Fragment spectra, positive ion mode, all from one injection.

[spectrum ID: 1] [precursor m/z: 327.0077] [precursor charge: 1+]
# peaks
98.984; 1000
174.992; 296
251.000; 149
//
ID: Tentative composition C9H19Cl3O4P+. Confidence 0.80. Eluted at 1.0 min.
Structure candidates for C9H18Cl3O4P [M+H]+, most likely first: Tris(2-chloropropyl) phosphate, CC(Cl)COP(=O)(OCC(C)Cl)OCC(C)Cl: 0.21; Tris(1-chloro-2-propyl)phosphate, CC(CCl)OP(=O)(OC(C)CCl)OC(C)CCl: 0.17; bis(1-chloropropan-2-yl) 2-chloropropyl phosphate, CC(Cl)COP(=O)(OC(C)CCl)OC(C)CCl: 0.06; 1-chloropropan-2-yl bis(2-chloropropyl) phosphate, CC(Cl)COP(=O)(OCC(C)Cl)OC(C)CCl: 0.04; Tris(3-chloropropyl) phosphate, O=P(OCCCCl)(OCCCCl)OCCCCl: 0.04; not listed: 0.48

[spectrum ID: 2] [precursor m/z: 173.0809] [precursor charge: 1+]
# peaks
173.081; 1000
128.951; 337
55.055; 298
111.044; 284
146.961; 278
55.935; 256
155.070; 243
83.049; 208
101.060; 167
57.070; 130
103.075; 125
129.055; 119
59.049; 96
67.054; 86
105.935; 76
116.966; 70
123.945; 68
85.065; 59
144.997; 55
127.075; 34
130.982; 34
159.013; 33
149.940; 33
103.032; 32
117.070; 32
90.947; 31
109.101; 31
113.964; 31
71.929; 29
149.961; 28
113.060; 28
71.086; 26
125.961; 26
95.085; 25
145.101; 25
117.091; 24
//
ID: Tentative composition C8H13O4+. Confidence 0.59. Eluted at 1.0 min.
Peak assignments: 55.055 C4H7+ loss of C4H6O4; 57.070 C4H9+ loss of C4H4O4; 59.049 C3H7O+ loss of C5H6O3; 67.054 C5H7+ loss of C3H6O4; 71.086 C5H11+ loss of C3H2O4; 83.049 C5H7O+ loss of C3H6O3; 85.065 C5H9O+ loss of C3H4O3; 95.085 C7H11+ loss of CH2O4; 101.060 C5H9O2+ loss of C3H4O2; 103.075 C5H11O2+ loss of C3H2O2; 111.044 C6H7O2+ loss of C2H6O2; 113.060 C6H9O2+ loss of C2H4O2; 117.091 C6H13O2+ loss of C2O2; 127.075 C7H11O2+ loss of CH2O2; 129.055 C6H9O3+ loss of C2H4O; 155.070 C8H11O3+ loss of H2O; 173.081 precursor

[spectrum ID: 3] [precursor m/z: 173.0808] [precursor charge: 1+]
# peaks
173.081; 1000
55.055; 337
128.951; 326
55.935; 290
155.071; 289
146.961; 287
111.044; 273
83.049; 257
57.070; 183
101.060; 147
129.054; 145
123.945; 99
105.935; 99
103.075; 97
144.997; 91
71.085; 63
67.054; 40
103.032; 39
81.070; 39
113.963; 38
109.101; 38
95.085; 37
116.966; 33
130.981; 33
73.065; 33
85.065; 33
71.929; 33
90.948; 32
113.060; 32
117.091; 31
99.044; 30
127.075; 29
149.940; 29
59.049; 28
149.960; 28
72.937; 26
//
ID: Tentative composition C8H13O4+. May be an in-source fragment. Confidence 0.59. Eluted at 1.1 min.
Peak assignments: 55.055 C4H7+ loss of C4H6O4; 57.070 C4H9+ loss of C4H4O4; 59.049 C3H7O+ loss of C5H6O3; 67.054 C5H7+ loss of C3H6O4; 71.085 C5H11+ loss of C3H2O4; 73.065 C4H9O+ loss of C4H4O3; 81.070 C6H9+ loss of C2H4O4; 83.049 C5H7O+ loss of C3H6O3; 85.065 C5H9O+ loss of C3H4O3; 95.085 C7H11+ loss of CH2O4; 99.044 C5H7O2+ loss of C3H6O2; 101.060 C5H9O2+ loss of C3H4O2; 103.075 C5H11O2+ loss of C3H2O2; 111.044 C6H7O2+ loss of C2H6O2; 113.060 C6H9O2+ loss of C2H4O2; 117.091 C6H13O2+ loss of C2O2; 127.075 C7H11O2+ loss of CH2O2; 129.054 C6H9O3+ loss of C2H4O; 155.071 C8H11O3+ loss of H2O; 173.081 precursor

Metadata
Sample: run type: blank
Dataset: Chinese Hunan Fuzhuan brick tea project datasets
